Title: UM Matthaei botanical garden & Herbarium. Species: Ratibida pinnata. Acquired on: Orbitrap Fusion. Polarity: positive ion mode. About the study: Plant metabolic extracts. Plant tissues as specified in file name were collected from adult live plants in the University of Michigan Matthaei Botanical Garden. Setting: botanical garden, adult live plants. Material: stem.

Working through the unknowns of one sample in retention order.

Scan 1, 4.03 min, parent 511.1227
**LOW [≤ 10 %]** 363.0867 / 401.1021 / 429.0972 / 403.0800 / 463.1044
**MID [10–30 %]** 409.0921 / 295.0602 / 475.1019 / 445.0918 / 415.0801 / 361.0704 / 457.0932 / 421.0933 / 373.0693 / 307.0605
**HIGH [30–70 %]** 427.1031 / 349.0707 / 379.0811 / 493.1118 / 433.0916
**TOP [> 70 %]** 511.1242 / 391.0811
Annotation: C26H23O11+; most likely C26H26O13 as [M+H-2H2O]+. No structure assigned.
Peak formulas, by exact mass: 295.0602 C17H11O5+ | 307.0605 C18H11O5+ | 349.0707 C20H13O6+ | 361.0704 C21H13O6+ | 363.0867 C21H15O6+ | 379.0811 C21H15O7+ | 391.0811 C22H15O7+ | 401.1021 C24H17O6+ | 409.0921 C22H17O8+ | 415.0801 C24H15O7+ (loss of C2H8O4) | 421.0933 C23H17O8+ (loss of C3H6O3) | 427.1031 C22H19O9+ (loss of C4H4O2) | 429.0972 C25H17O7+ (loss of CH6O4) | 433.0916 C24H17O8+ (loss of C2H6O3) | 445.0918 C25H17O8+ (loss of CH6O3) | 457.0932 C26H17O8+ (loss of 3 H2O) | 463.1044 C25H19O9+ (loss of CH4O2) | 475.1019 C26H19O9+ (loss of 2 H2O) | 493.1118 C26H21O10+ (loss of H2O) | 511.1242 C26H23O11+ precursor

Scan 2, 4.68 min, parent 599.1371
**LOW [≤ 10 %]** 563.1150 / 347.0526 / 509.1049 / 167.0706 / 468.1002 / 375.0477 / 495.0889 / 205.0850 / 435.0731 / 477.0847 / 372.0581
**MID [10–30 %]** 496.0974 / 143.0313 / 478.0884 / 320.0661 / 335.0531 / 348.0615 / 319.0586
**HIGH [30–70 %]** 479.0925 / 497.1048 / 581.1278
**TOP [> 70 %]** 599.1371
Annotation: C27H28NaO14+; most likely C27H28O14 as [M+Na]+. No structure assigned.
Peak formulas, by exact mass: 143.0313 C4H8NaO4+ | 167.0706 C9H11O3+ | 319.0586 C17H12NaO5+ | 320.0661 C17H13NaO5+• | 335.0531 C17H12NaO6+ | 347.0526 C18H12NaO6+ | 348.0615 C18H13NaO6+• | 375.0477 C19H12NaO7+ | 495.0889 C23H20NaO11+ | 496.0974 C23H21NaO11+• | 497.1048 C23H22NaO11+ | 509.1049 C24H22NaO11+ (loss of C3H6O3) | 581.1278 C27H26NaO13+ (loss of H2O) | 599.1371 C27H28NaO14+ precursor

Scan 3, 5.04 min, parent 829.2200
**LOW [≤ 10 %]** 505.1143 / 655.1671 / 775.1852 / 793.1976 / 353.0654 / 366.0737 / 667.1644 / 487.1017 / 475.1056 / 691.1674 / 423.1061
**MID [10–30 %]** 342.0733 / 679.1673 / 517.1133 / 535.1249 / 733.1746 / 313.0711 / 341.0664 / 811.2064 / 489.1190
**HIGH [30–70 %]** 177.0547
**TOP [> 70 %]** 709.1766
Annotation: C39H41O20+; most likely C39H40O20 as [M+H]+. No structure assigned.
Peak formulas, by exact mass: 177.0547 C10H9O3+ | 313.0711 C17H13O6+ | 341.0664 C18H13O7+ | 342.0733 C18H14O7+• | 353.0654 C19H13O7+ | 487.1017 C27H19O9+ | 489.1190 C27H21O9+ | 505.1143 C27H21O10+ | 517.1133 C28H21O10+ | 535.1249 C28H23O11+ | 655.1671 C32H31O15+ | 667.1644 C33H31O15+ | 679.1673 C34H31O15+ | 709.1766 C35H33O16+ | 733.1746 C37H33O16+ (loss of C2H8O4) | 775.1852 C39H35O17+ (loss of 3 H2O) | 793.1976 C39H37O18+ (loss of 2 H2O) | 811.2064 C39H39O19+ (loss of H2O)

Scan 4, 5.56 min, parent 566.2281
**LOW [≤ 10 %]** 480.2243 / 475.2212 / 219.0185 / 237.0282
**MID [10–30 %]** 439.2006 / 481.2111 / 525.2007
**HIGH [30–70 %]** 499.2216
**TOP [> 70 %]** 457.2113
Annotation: Candidate ion formulas, none certain: C29H38NNaO7P+ (97% of fragment height); C24H42NO10P2+ (97% of fragment height).

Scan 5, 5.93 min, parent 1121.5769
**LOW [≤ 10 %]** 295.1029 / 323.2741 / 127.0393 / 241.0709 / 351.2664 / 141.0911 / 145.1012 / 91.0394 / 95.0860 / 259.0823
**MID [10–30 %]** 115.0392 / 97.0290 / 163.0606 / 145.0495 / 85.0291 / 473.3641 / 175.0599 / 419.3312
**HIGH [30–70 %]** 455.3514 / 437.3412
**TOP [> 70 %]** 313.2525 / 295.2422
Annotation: Best ion formula, uncertain: C54H89O24+.
Peak formulas, by exact mass: 85.0291 C4H5O2+ | 91.0394 C3H7O3+ | 95.0860 C7H11+ | 97.0290 C5H5O2+ | 115.0392 C5H7O3+ | 127.0393 C6H7O3+ | 141.0911 C8H13O2+ | 145.0495 C6H9O4+ | 145.1012 C11H13+ | 163.0606 C6H11O5+ | 175.0599 C7H11O5+ | 241.0709 C11H13O6+ | 259.0823 C11H15O7+ | 295.1029 C11H19O9+ | 295.2422 C22H31+ | 313.2525 C22H33O+ | 323.2741 C24H35+ | 419.3312 C30H43O+ | 437.3412 C30H45O2+ | 455.3514 C30H47O3+ | 473.3641 C30H49O4+

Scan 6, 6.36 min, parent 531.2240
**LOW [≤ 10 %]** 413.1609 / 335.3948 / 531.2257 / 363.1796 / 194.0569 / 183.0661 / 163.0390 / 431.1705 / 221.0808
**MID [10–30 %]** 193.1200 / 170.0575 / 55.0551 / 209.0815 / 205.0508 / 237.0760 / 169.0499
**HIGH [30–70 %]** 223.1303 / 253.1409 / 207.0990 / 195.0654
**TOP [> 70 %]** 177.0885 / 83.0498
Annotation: By mass alone: 169.0499 C8H9O4+, 83.0498 C5H7O+.

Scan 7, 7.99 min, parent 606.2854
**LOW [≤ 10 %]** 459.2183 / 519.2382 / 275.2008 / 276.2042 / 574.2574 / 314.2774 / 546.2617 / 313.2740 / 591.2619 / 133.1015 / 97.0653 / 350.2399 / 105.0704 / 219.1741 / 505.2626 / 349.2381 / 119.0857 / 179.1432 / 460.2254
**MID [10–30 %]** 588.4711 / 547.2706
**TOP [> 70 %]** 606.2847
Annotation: By mass alone: 133.1015 C10H13+, 119.0857 C9H11+, 105.0704 C8H9+, 97.0653 C6H9O+.
